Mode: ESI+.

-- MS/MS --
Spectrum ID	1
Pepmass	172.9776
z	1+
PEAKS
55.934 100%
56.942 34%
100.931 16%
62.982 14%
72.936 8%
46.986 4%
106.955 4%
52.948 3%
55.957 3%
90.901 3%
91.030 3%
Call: Likely inorganic or metal-containing ion. (p = 0.80). Elutes at 370 s.

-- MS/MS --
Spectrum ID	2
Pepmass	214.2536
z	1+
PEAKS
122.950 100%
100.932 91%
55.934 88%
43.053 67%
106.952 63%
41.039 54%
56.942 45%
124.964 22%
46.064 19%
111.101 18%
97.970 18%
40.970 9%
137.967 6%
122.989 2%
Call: Composition C14H32N+; not identified further. Much of the strong signal is not assigned to this ion. Elutes at 375 s.

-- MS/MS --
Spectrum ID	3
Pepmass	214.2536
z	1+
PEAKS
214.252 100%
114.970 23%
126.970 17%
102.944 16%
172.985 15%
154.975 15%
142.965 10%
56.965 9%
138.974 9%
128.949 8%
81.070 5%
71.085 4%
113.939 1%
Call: Tentative composition C14H32N+. Elutes at 375 s.

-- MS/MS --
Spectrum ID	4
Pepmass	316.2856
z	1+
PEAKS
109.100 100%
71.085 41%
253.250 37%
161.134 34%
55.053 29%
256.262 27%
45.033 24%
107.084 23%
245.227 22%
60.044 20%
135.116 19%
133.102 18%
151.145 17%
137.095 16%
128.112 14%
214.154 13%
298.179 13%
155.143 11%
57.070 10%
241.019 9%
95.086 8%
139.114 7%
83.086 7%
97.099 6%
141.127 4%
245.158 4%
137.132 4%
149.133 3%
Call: Composition C18H38NO3+; not identified further. Elutes at 376 s.

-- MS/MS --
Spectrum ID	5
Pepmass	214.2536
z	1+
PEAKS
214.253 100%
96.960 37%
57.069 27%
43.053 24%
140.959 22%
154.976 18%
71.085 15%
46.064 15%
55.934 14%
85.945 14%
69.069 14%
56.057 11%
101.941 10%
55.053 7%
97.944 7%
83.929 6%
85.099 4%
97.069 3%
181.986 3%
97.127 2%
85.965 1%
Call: C14H32N+; most likely C14H31N as [M+H]+. No structure assigned. Elutes at 373 s.

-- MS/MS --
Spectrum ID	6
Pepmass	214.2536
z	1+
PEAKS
214.254 100% = precursor
57.069 58% = C4H9+
46.064 49% = C2H8N+
71.085 23% = C5H11+
43.054 16% = C3H7+
96.961 15%
85.100 9% = C6H13+
154.975 8%
124.964 6%
85.943 6%
140.959 5%
55.053 4% = C4H7+
72.937 4%
101.940 3%
55.934 3%
100.930 2%
98.016 2%
141.958 2%
181.986 1%
Call: C14H32N+; most likely C14H31N as [M+H]+. No structure assigned. Class: Organonitrogen compounds. This scan alone may not settle the call. (p = 0.79). Elutes at 371 s.
Chance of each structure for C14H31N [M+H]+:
- N,N-Dimethyldodecylamine, CCCCCCCCCCCCN(C)C: 0.15
- other: 0.85

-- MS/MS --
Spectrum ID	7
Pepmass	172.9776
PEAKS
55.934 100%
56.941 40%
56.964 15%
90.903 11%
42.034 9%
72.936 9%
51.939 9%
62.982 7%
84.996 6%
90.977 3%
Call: Likely inorganic or metal-containing ion. (p = 0.80). Elutes at 373 s.

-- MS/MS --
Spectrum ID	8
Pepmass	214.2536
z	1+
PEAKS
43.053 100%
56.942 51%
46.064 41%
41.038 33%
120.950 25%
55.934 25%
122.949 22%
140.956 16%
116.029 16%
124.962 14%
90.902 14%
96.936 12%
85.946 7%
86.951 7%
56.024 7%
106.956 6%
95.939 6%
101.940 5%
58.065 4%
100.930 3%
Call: Composition C14H32N+; not identified further. Much of the strong signal is not assigned to this ion. Elutes at 373 s.

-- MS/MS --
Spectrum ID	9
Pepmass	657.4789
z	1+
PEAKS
59.049 100% = C3H7O+
117.091 67% = C6H13O2+
175.133 29% = C9H19O3+
291.216 27% = C15H31O5+
115.074 16% = C6H11O2+
41.038 11% = C3H5+
99.081 8% = C6H11O+
233.178 7%
45.032 7%
362.153 7%
231.154 6%
87.045 6% = C4H7O2+
97.065 3%
Call: [M+H]+ of C33H68O12, probably PPG (11), CC(O)COC(C)COC(C)COC(C)COC(C)COC(C)COC(C)COC(C)COC(C)COC(C)COC(C)CO. Class: Organooxygen compounds. (p = 0.90). Elutes at 379 s.
Chance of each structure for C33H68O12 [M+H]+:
- PPG (11), CC(O)COC(C)COC(C)COC(C)COC(C)COC(C)COC(C)COC(C)COC(C)COC(C)COC(C)CO: 0.90
- other: 0.10

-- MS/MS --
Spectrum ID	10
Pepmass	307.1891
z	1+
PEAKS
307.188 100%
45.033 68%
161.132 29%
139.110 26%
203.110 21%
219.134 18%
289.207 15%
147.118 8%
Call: Small ions: 161.132 C12H17+, 45.033 C2H5O+. No formula scored well. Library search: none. Elutes at 370 s.

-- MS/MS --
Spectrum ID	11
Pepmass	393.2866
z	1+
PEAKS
292.201 100% = C16H26N3O2+
275.176 82%
57.069 75% = C4H9+
302.186 73% = C19H26O3+•
376.257 38% = C21H34N3O3+ loss of NH3
43.053 31%
293.186 28% = C16H25N2O3+
125.070 23% = C6H9N2O+
45.032 23%
127.039 19% = C6H7O3+
81.018 15%
218.128 13% = C12H16N3O+
126.054 13% = C6H8NO2+
41.037 12% = C3H5+
309.128 9%
276.088 8%
84.959 6%
74.097 4%
216.858 4%
209.840 3%
292.265 3%
251.032 3%
Call: Tentatively CC(C)(C)C(=O)Nc1cc(NC(=O)C(C)(C)C)cc(NC(=O)C(C)(C)C)c1 (C21H33N3O3, [M+NH4]+). (p = 0.67). Elutes at 380 s.
Chance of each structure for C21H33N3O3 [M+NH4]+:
- CC(C)(C)C(=O)Nc1cc(NC(=O)C(C)(C)C)cc(NC(=O)C(C)(C)C)c1: 0.67
- CC(C)(C)C(=O)Nc1cccc(NC(=O)C(C)(C)C)c1NC(=O)C(C)(C)C: 0.04
- other: 0.29

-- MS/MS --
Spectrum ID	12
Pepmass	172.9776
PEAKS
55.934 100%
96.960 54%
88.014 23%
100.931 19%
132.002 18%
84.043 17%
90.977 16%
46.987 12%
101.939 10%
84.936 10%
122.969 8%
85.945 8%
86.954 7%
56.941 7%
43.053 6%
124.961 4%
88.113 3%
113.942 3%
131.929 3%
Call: Likely inorganic or metal-containing ion. (p = 0.80). Elutes at 373 s.

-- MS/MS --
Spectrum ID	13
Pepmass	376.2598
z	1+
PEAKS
57.069 100% = C4H9+ (piece *C(C)(C)C)
125.070 16% = C6H9N2O+
292.200 13% = C16H26N3O2+ (piece *Nc1cc(NC(=O)C(C)(C)C)cc(NC(=O)C(C)(C)C)c1)
164.105 11%
275.176 9% = C16H23N2O2+ (piece *c1cc(NC(=O)C(C)(C)C)cc(NC(=O)C(C)(C)C)c1)
208.143 9% = C11H18N3O+
126.053 8%
219.114 7%
41.036 6%
302.186 5%
165.055 4% = C9H9O3+
259.143 4%
209.126 4%
343.221 4%
66.044 3%
250.102 2%
60.044 2%
Call: [M+H]+ of C21H33N3O3, probably CC(C)(C)C(=O)Nc1cc(NC(=O)C(C)(C)C)cc(NC(=O)C(C)(C)C)c1. Class: Benzene and substituted derivatives. (p = 0.71). Elutes at 378 s.
Chance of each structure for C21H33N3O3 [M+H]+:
- CC(C)(C)C(=O)Nc1cc(NC(=O)C(C)(C)C)cc(NC(=O)C(C)(C)C)c1: 0.71
- other: 0.29

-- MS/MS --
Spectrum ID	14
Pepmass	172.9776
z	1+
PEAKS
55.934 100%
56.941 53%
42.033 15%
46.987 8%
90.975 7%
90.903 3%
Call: Likely inorganic or metal-containing ion. (p = 0.80). Elutes at 372 s.

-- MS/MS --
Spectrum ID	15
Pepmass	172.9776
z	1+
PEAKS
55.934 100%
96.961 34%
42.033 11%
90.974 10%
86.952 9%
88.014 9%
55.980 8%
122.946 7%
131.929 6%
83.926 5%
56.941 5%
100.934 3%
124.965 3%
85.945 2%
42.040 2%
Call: Likely inorganic or metal-containing ion. (p = 0.80). Elutes at 370 s.

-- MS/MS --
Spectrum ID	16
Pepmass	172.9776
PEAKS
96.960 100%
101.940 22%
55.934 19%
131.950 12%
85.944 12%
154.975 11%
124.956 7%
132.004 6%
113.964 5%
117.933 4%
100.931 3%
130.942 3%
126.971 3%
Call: Likely inorganic or metal-containing ion. (p = 0.80). Elutes at 373 s.

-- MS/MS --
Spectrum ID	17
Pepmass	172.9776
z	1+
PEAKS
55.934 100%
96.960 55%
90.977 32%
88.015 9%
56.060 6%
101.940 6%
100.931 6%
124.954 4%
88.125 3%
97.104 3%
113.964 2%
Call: Likely inorganic or metal-containing ion. (p = 0.80). Elutes at 372 s.

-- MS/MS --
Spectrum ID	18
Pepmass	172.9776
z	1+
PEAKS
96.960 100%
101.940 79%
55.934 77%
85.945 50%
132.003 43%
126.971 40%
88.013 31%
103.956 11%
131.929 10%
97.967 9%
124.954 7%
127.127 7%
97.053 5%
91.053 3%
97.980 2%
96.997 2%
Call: Likely inorganic or metal-containing ion. (p = 0.80). Elutes at 375 s.

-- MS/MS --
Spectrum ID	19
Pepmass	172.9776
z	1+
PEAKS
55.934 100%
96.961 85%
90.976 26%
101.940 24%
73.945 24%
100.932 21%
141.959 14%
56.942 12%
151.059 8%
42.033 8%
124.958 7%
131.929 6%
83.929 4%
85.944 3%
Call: Likely inorganic or metal-containing ion. (p = 0.80). Elutes at 375 s.

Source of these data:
Acquired on: 6545 Q-TOF LC/MS
Run type: blank
Dataset: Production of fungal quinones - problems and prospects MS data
